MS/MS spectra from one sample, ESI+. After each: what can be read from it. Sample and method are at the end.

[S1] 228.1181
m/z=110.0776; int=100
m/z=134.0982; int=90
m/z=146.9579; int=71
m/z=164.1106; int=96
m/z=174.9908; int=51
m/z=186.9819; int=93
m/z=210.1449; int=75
The ion is C9H19NNaO4+. Another ion of the same compound would help confirm this. It comes off at 2.9 min.

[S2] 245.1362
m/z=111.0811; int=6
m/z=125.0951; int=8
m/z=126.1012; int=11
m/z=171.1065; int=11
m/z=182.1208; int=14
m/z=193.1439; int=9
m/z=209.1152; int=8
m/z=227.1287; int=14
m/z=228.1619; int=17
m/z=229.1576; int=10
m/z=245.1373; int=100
The ion is C12H21O5+. This scan alone may not settle the call. It comes off at 3.1 min.

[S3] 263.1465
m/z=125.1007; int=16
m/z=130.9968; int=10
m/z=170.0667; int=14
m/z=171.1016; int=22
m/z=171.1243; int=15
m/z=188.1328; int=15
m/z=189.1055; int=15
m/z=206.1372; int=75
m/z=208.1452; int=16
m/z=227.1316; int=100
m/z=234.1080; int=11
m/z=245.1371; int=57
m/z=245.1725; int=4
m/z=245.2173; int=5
Best ion formula, uncertain: C12H23O6+. This scan alone may not settle the call. Much of the strong signal is not assigned to this ion. It comes off at 3.1 min.

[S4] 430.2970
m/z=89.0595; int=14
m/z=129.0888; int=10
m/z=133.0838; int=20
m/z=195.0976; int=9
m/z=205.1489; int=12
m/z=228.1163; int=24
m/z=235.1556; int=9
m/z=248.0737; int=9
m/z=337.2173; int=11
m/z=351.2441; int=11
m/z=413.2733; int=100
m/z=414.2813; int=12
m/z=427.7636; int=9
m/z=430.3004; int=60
Losses from the precursor: NH3 to 413.2733. Low-mass fragments fit 89.0595 C4H9O2+. It comes off at 3.1 min.

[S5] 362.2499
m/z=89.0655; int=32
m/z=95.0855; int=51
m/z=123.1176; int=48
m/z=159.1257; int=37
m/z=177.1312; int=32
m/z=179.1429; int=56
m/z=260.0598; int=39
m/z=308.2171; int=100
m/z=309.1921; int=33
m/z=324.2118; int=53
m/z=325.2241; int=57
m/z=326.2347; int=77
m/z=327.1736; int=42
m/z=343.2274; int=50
The ion is C18H36NO6+. This scan alone may not settle the call. It comes off at 3.2 min.

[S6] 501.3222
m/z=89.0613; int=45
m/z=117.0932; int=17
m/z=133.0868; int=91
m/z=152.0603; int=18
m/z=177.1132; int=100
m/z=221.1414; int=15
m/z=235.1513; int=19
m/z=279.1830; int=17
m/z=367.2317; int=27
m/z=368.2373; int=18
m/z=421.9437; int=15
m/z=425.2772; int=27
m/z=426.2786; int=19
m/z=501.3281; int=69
Low-mass fragments fit 89.0613 C4H9O2+. Often a marker: 89.0613 (polyethylene glycol unit); isomers are possible. It comes off at 3.2 min.

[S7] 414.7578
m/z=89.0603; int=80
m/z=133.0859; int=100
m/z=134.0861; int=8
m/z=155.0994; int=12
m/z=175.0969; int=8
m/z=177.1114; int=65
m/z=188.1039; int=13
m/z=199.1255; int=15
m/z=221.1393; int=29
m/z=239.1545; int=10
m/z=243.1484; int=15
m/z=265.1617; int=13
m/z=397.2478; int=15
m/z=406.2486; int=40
Low-mass fragments fit 89.0603 C4H9O2+. Often a marker: 89.0603 (polyethylene glycol unit); isomers are possible. It comes off at 3.3 min.

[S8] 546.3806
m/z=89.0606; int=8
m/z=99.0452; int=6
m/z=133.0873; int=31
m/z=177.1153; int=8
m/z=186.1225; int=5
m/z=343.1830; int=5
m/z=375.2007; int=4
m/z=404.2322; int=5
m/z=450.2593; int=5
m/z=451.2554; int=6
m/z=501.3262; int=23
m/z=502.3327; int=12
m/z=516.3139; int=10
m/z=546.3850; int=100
Losses from the precursor: C2H7N to 501.3262. Low-mass fragments fit 89.0606 C4H9O2+. Often a marker: 89.0606 (polyethylene glycol unit); isomers are possible. It comes off at 3.3 min.

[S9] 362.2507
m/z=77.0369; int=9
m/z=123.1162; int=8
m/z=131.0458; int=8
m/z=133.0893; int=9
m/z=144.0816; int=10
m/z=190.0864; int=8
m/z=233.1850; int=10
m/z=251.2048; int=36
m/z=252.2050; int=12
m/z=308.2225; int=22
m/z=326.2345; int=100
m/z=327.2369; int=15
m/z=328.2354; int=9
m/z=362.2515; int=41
Likely formula C18H35NO6 ([M+H]+, ion C18H36NO6+). This scan alone may not settle the call. (p = 0.88). It comes off at 3.3 min.
Candidates for C18H35NO6 [M+H]+, with the chance of each: O=C(O)CNC(=O)CCCCCCCC(O)C(O)CCCCCCO (in silico) (15%); other (85%)
Annotated peaks: m/z 77.0369 C6H5+; m/z 123.1162 C9H15+; m/z 144.0816 C10H10N+; m/z 190.0864 C11H12NO2+ (C7H24O4 lost); m/z 308.2225 C18H30NO3+ (3 H2O lost); m/z 326.2345 C18H32NO4+ (2 H2O lost); m/z 362.2515 precursor

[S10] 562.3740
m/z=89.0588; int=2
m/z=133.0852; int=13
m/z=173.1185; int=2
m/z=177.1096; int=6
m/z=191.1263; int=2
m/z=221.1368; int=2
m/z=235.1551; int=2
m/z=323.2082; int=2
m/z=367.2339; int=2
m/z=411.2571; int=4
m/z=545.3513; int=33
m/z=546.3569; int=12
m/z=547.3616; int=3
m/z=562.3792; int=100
Losses from the precursor: NH3 to 545.3513. Low-mass fragments fit 89.0588 C4H9O2+. It comes off at 3.3 min.

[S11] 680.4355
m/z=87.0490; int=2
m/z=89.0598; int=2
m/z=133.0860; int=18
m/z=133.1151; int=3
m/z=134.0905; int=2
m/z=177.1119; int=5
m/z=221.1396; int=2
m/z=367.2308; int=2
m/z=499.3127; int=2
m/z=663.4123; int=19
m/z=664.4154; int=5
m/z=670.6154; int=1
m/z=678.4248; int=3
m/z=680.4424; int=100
Losses from the precursor: NH3 to 663.4123. Low-mass fragments fit 89.0598 C4H9O2+. It comes off at 3.3 min.

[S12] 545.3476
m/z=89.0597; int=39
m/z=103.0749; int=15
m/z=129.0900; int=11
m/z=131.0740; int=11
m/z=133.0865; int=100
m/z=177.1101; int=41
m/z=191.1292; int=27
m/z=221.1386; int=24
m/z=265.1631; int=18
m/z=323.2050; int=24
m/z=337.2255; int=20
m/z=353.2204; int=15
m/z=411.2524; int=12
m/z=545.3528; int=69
Low-mass fragments fit 89.0597 C4H9O2+. Often a marker: 89.0597 (polyethylene glycol unit); isomers are possible. It comes off at 3.3 min.

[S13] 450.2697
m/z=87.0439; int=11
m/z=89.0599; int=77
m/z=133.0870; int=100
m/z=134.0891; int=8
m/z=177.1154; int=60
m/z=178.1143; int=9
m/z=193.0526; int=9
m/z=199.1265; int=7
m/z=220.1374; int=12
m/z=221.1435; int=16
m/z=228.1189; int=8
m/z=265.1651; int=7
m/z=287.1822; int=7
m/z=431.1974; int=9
Low-mass fragments fit 89.0599 C4H9O2+, 87.0439 C4H7O2+. Often a marker: 89.0599 (polyethylene glycol unit); isomers are possible. It comes off at 3.4 min.

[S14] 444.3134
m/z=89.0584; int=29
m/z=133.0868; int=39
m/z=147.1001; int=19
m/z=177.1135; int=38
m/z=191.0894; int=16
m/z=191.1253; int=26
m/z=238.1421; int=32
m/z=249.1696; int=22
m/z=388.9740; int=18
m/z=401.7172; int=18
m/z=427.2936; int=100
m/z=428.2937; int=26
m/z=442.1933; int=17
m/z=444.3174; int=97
Best ion formula, uncertain: C20H46NO9+. This spectrum alone may not be enough to confirm it. It comes off at 3.4 min.

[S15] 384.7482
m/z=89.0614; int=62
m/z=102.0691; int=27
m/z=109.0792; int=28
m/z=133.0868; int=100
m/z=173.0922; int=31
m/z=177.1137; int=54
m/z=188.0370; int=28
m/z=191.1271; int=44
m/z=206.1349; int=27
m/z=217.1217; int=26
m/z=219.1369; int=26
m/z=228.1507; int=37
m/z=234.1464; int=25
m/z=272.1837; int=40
Low-mass fragments fit 89.0614 C4H9O2+. Often a marker: 89.0614 (polyethylene glycol unit); isomers are possible. It comes off at 3.4 min.

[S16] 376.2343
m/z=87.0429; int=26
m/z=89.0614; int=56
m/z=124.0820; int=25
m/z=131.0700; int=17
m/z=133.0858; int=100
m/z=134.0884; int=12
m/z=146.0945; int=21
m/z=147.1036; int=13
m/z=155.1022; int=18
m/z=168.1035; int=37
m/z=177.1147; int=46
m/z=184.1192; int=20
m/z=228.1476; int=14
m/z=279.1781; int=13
Low-mass fragments fit 89.0614 C4H9O2+, 87.0429 C4H7O2+. Often a marker: 89.0614 (polyethylene glycol unit); isomers are possible. It comes off at 3.4 min.

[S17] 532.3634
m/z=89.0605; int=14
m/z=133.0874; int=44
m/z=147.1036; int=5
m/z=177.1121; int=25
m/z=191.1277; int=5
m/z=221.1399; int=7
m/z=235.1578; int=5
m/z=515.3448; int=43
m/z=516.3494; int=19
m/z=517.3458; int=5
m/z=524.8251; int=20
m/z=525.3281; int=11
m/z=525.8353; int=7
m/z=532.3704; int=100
Best ion formula, uncertain: C24H54NO11+. This scan alone may not settle the call. (p = 0.63). It comes off at 3.5 min.
Candidates for C24H50O11 [M+NH4]+, with the chance of each: CCCCOCCOCCOCCOCCOCCOCCOCCOCCOCCOCCO (16%); other (84%)
Annotated peaks: m/z 89.0605 C4H9O2+; m/z 133.0874 C6H13O3+; m/z 177.1121 C8H17O4+; m/z 191.1277 C9H19O4+; m/z 221.1399 C10H21O5+; m/z 515.3448 C24H51O11+ (NH3 lost); m/z 532.3704 precursor

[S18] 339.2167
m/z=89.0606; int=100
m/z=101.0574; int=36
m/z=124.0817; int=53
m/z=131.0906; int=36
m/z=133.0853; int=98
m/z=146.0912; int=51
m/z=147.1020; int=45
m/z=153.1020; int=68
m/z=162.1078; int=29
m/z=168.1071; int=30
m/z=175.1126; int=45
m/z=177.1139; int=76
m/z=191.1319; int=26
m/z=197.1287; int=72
Low-mass fragments fit 89.0606 C4H9O2+. Often a marker: 89.0606 (polyethylene glycol unit); isomers are possible. It comes off at 3.5 min.

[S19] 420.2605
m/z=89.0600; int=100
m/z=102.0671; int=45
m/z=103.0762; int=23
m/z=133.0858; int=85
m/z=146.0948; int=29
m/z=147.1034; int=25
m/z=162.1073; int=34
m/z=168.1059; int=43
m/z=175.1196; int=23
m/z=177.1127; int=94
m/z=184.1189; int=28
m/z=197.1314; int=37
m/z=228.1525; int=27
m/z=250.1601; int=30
Low-mass fragments fit 89.0600 C4H9O2+. Often a marker: 89.0600 (polyethylene glycol unit); isomers are possible. It comes off at 3.5 min.

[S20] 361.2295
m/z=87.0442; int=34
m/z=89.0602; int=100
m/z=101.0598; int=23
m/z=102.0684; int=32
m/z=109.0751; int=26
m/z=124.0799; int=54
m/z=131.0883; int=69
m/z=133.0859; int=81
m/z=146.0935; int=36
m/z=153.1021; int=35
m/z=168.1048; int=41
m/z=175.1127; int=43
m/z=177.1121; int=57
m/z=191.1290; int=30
Low-mass fragments fit 89.0602 C4H9O2+, 87.0442 C4H7O2+. Often a marker: 89.0602 (polyethylene glycol unit); isomers are possible. It comes off at 3.5 min.

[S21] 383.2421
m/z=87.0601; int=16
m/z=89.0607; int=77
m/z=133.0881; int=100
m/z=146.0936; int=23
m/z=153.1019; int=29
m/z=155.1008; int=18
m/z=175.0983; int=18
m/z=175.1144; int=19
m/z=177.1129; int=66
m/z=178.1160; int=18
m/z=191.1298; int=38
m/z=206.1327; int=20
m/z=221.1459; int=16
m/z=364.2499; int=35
Low-mass fragments fit 89.0607 C4H9O2+. Often a marker: 89.0607 (polyethylene glycol unit); isomers are possible. It comes off at 3.6 min.

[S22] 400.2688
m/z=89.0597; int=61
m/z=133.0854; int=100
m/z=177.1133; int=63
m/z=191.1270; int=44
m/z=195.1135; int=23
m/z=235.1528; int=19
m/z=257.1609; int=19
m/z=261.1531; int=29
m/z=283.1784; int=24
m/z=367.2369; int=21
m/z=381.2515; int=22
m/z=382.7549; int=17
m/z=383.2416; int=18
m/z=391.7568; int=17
Losses from the precursor: NH3 to 383.2416. Low-mass fragments fit 89.0597 C4H9O2+. Often a marker: 89.0597 (polyethylene glycol unit); isomers are possible. It comes off at 3.6 min.

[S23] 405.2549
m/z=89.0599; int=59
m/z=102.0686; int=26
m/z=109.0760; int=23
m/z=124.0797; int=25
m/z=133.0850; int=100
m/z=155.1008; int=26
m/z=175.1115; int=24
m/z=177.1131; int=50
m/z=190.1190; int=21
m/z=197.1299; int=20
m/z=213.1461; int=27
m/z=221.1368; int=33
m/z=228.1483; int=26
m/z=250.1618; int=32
Low-mass fragments fit 89.0599 C4H9O2+. Often a marker: 89.0599 (polyethylene glycol unit); isomers are possible. It comes off at 3.7 min.

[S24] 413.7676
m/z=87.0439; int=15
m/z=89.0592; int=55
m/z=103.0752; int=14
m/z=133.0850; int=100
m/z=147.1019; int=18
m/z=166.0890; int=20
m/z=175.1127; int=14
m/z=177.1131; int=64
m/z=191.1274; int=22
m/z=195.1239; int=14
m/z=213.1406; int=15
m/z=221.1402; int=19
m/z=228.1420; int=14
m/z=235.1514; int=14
Low-mass fragments fit 89.0592 C4H9O2+, 87.0439 C4H7O2+. Often a marker: 89.0592 (polyethylene glycol unit); isomers are possible. It comes off at 3.7 min.

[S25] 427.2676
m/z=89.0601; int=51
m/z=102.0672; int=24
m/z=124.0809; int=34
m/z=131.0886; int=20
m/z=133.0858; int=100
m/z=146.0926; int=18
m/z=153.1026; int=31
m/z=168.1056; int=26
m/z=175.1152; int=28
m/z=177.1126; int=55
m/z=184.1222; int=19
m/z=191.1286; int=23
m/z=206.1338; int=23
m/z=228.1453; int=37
Low-mass fragments fit 89.0601 C4H9O2+. Often a marker: 89.0601 (polyethylene glycol unit); isomers are possible. It comes off at 3.7 min.

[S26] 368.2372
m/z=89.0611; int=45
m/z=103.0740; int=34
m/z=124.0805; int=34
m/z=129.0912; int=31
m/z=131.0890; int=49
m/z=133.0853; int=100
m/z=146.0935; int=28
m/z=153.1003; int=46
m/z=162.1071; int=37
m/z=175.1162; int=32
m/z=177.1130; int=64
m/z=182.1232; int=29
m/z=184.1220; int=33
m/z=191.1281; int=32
Low-mass fragments fit 89.0611 C4H9O2+. Often a marker: 89.0611 (polyethylene glycol unit); isomers are possible. It comes off at 3.7 min.

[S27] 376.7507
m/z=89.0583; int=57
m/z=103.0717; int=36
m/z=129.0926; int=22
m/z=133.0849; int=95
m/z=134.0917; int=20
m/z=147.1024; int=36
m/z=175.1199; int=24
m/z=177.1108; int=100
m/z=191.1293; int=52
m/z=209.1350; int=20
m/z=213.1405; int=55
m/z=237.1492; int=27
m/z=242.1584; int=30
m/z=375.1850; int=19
Low-mass fragments fit 129.0926 C7H13O2+, 89.0583 C4H9O2+. Often a marker: 89.0583 (polyethylene glycol unit); isomers are possible. It comes off at 3.7 min.

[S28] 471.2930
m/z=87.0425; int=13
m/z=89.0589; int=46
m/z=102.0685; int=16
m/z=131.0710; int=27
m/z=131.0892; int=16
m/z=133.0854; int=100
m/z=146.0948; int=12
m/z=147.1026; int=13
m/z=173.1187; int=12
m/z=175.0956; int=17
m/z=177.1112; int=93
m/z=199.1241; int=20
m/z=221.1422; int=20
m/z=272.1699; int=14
Low-mass fragments fit 89.0589 C4H9O2+, 87.0425 C4H7O2+. Often a marker: 89.0589 (polyethylene glycol unit); isomers are possible. It comes off at 3.8 min.

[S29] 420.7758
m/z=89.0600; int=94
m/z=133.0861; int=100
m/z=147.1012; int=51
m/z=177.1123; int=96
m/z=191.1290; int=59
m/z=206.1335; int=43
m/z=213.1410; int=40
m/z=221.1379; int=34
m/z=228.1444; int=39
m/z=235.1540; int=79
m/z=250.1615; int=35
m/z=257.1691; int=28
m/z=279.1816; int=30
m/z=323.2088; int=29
Low-mass fragments fit 89.0600 C4H9O2+. Often a marker: 89.0600 (polyethylene glycol unit); isomers are possible. It comes off at 3.8 min.

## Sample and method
Organism: Homo sapiens
MS platform: maXis
Preparation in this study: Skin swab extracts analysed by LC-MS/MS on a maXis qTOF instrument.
Material: skin swab extract
Study: skin swabs
Accession: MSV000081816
